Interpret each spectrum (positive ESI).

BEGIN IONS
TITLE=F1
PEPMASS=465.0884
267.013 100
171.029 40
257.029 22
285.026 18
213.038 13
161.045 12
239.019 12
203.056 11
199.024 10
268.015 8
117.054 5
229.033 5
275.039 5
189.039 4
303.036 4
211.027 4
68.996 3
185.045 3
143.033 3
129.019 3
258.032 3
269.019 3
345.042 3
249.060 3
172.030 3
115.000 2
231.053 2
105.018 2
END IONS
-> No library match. No confident formula. Mass differences fit C6H12O6 to 285.026. Small ions: 161.045 C6H9O5+, 117.054 C5H9O3+. Retention time: 1.1 min.

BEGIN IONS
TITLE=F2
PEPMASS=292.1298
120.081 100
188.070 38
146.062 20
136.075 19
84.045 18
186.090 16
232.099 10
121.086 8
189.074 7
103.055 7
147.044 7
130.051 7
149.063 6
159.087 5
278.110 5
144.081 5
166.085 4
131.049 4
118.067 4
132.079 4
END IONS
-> The ion is C14H18N3O4+. Class: Carboxylic acids and derivatives. A better scan would help confirm this. Estimated probability 0.97. Retention time: 1.5 min.
Peak formulas, by exact mass: 84.045 C4H6NO+; 103.055 C8H7+; 120.081 C8H10N+; 131.049 C9H7O+; 144.081 C10H10N+; 147.044 C9H7O2+; 188.070 C11H10NO2+
Structure candidates for C14H17N3O4 [M+H]+, most likely first: NC(CO)C(=O)NC(Cc1c[nH]c2ccccc12)C(=O)O 0.30; Trp-Ser, NC(Cc1c[nH]c2ccccc12)C(=O)NC(CO)C(=O)O 0.03; other 0.67

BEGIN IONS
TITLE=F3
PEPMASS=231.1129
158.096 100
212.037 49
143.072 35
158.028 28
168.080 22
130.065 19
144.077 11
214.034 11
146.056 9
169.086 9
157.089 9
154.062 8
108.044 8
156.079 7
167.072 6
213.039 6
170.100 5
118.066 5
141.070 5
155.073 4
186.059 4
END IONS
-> Likely Tetrahydroharman-3-carboxylic acid, CC1NC(C(=O)O)Cc2c1[nH]c1ccccc21 (C13H14N2O2, [M+H]+). A better scan would help confirm this. Estimated probability 0.80. Retention time: 2.0 min.
Peak formulas, by exact mass: 108.044 C6H6NO+; 118.066 C8H8N+; 130.065 C9H8N+ indolylmethyl (quinolinium); 141.070 C11H9+; 158.096 C11H12N+; 168.080 C12H10N+
Structure candidates for C13H14N2O2 [M+H]+, most likely first: Tetrahydroharman-3-carboxylic acid, CC1NC(C(=O)O)Cc2c1[nH]c1ccccc21 0.80; other 0.20

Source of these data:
Source given for the study: food metagenome
Mass spectrometer: maXis
Preparation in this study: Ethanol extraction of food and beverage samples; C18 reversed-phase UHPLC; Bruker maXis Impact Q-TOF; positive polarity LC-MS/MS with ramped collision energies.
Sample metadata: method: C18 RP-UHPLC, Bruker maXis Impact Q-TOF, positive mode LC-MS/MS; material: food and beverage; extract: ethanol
Dataset: Global Foodomics dataset 3500
Tags: food
